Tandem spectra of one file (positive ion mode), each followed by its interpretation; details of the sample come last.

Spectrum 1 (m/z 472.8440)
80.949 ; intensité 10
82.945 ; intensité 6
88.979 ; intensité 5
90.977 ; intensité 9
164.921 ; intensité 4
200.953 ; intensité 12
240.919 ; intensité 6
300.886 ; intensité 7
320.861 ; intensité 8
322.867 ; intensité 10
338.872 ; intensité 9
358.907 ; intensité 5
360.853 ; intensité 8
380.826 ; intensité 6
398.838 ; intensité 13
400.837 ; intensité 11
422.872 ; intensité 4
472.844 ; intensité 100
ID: Reads as inorganic or metal-containing ion. (p = 0.65). Elutes at 45 s.

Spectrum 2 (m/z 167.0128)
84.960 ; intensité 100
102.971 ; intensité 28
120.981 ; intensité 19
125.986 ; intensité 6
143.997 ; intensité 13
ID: Reads as inorganic or metal-containing ion. (p = 0.80). Elutes at 163 s.

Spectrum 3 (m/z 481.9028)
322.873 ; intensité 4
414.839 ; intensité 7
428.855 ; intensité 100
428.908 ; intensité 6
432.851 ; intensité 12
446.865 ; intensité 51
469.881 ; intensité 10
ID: Reads as inorganic or metal-containing ion. (p = 0.80). Elutes at 52 s.

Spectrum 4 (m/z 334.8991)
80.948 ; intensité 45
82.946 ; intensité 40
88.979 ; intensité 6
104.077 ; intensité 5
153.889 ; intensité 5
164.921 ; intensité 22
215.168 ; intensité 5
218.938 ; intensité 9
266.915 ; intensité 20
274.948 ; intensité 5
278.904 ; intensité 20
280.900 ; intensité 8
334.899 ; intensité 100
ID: Reads as inorganic or metal-containing ion. (p = 0.65). Elutes at 45 s.

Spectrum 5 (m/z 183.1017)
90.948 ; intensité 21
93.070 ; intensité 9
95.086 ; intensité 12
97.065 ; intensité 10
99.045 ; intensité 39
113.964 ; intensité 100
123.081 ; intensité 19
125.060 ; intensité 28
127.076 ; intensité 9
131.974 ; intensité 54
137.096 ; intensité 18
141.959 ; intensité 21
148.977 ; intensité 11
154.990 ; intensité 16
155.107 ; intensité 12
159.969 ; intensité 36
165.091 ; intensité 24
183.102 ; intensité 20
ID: Ion formula probably C10H15O3+. Much of the strong signal is not assigned to this ion. Elutes at 186 s.

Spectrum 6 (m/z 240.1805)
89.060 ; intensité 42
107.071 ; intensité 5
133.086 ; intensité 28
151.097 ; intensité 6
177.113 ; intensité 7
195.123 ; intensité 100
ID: [M+NH4]+ of C10H22O5, probably 3,6,9,12-Tetraoxatetradecan-1-ol, CCOCCOCCOCCOCCO. Likely class: Organooxygen compounds. (p = 0.73). Elutes at 105 s.
Annotated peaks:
m/z 89.060 C4H9O2+ (C6H17NO3 lost)
m/z 107.071 C4H11O3+ (C6H15NO2 lost)
m/z 151.097 C6H15O4+ (C4H11NO lost)
m/z 177.113 C8H17O4+ (C2H9NO lost)
m/z 195.123 C8H19O5+ (C2H7N lost)
Candidates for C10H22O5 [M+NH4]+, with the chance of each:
3,6,9,12-Tetraoxatetradecan-1-ol, CCOCCOCCOCCOCCO, p=0.73
something else, p=0.27

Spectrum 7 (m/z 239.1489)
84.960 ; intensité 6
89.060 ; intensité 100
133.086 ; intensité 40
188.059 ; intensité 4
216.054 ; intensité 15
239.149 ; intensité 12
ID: [M+H]+ of C10H22O6, probably pentaethylene glycol, OCCOCCOCCOCCOCCO. (p = 0.83). Elutes at 144 s.
Annotated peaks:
m/z 89.060 C4H9O2+ (C6H14O4 lost)
m/z 133.086 C6H13O3+ (C4H10O3 lost)
m/z 239.149 precursor
Candidates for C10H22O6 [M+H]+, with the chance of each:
pentaethylene glycol, OCCOCCOCCOCCOCCO, p=0.83
something else, p=0.17

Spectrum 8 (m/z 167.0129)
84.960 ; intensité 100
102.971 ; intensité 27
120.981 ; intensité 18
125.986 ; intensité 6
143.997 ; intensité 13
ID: Reads as inorganic or metal-containing ion. (p = 0.80). Elutes at 61 s.

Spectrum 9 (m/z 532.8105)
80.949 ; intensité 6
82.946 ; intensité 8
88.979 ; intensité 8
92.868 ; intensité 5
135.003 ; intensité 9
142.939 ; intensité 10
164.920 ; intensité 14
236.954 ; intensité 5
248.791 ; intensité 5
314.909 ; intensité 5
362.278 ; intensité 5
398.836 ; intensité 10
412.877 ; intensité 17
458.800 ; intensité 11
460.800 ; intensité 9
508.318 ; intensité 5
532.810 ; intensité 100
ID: Reads as inorganic or metal-containing ion. (p = 0.65). Elutes at 48 s.

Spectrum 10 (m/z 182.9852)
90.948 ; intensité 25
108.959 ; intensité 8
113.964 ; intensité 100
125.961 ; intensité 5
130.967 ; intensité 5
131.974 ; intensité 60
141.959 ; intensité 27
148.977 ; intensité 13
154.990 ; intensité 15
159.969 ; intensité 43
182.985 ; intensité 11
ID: Reads as inorganic or metal-containing ion. (p = 0.80). Elutes at 67 s.

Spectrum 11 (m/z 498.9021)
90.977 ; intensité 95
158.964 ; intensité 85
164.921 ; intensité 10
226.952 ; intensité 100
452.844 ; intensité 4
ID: Likely salt cluster ion: C7H3O10F6Na6+. (p = 0.96). Elutes at 43 s.

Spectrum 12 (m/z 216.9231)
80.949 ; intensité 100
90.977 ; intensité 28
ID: Likely salt cluster ion: C2H2O4ClNa4+. (p = 0.97). Elutes at 46 s.

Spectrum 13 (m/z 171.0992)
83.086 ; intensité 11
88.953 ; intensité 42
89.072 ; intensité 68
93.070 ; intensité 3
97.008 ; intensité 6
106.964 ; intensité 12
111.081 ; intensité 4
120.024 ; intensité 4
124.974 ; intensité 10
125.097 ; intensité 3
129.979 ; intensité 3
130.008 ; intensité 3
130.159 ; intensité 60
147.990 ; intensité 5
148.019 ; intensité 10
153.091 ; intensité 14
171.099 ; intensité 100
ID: Ion formula probably C7H16NaO3+. Another ion of the same compound would help confirm this. Elutes at 179 s.

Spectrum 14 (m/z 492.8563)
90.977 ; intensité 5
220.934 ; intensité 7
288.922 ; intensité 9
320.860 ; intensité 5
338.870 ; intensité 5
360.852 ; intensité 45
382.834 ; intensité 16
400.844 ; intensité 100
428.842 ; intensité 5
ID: Reads as inorganic or metal-containing ion. (p = 0.80). Elutes at 44 s.

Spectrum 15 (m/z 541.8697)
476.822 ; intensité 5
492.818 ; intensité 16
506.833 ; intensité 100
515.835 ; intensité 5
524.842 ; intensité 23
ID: Reads as inorganic or metal-containing ion. (p = 0.80). Elutes at 52 s.

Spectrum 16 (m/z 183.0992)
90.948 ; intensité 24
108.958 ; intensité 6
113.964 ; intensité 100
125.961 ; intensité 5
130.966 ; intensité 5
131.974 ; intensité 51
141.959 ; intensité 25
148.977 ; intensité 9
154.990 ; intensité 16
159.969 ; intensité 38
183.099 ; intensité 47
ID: Reads as inorganic or metal-containing ion. (p = 0.80). Elutes at 137 s.

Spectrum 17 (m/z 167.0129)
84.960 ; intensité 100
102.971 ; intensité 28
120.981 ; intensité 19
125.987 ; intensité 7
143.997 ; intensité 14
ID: Reads as inorganic or metal-containing ion. (p = 0.80). Elutes at 195 s.

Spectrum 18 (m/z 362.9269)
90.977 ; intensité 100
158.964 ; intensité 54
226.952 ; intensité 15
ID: Likely salt cluster ion: C5H5O10Na6+. (p = 0.94). Elutes at 46 s.

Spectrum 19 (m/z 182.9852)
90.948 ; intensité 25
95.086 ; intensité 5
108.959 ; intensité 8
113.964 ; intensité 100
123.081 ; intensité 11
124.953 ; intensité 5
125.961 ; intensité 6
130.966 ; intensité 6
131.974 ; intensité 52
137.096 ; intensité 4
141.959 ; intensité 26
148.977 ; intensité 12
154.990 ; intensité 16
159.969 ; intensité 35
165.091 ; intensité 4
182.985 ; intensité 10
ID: Reads as inorganic or metal-containing ion. A better scan would help confirm this. (p = 0.78). Elutes at 223 s.

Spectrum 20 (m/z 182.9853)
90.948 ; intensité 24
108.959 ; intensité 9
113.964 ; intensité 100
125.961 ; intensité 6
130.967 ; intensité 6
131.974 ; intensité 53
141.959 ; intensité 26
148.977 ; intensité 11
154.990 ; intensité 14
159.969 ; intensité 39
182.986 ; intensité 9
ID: Likely iron adduct ion: FeC5H7N2O2+. (p = 0.91). Elutes at 106 s.

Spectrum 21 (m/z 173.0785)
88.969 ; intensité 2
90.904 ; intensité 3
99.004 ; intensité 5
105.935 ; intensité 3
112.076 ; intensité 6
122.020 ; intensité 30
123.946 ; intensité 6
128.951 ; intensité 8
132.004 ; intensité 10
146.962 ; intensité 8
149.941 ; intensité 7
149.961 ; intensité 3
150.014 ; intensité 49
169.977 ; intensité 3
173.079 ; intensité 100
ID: Ion formula probably C6H14NaO4+. Another ion of the same compound would help confirm this. Elutes at 64 s.

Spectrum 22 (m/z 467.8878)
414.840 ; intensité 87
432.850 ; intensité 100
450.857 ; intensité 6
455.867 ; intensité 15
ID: Reads as inorganic or metal-containing ion. (p = 0.80). Elutes at 49 s.

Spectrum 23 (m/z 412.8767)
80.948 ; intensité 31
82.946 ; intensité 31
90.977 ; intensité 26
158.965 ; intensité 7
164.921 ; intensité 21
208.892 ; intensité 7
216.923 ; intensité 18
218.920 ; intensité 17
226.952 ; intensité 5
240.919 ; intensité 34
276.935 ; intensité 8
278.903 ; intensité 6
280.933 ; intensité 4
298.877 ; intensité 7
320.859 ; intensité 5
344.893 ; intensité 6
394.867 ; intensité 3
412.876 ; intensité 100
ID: Reads as inorganic or metal-containing ion. (p = 0.80). Elutes at 45 s.

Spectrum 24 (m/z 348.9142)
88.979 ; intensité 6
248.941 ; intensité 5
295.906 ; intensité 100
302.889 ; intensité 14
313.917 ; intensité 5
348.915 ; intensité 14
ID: Reads as inorganic or metal-containing ion. (p = 0.80). Elutes at 50 s.

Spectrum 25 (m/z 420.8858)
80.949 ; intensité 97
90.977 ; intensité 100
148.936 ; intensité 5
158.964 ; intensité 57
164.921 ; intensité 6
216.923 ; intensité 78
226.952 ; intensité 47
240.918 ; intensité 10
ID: Reads as inorganic or metal-containing ion. (p = 0.80). Elutes at 45 s.

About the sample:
Source given for the study: environmental samples
Acquired on: Q Exactive
Material: seawater dissolved organic matter
Method: acidic mobile phase
Setting: surface seawater, pier
Dataset: 2D-DOM I
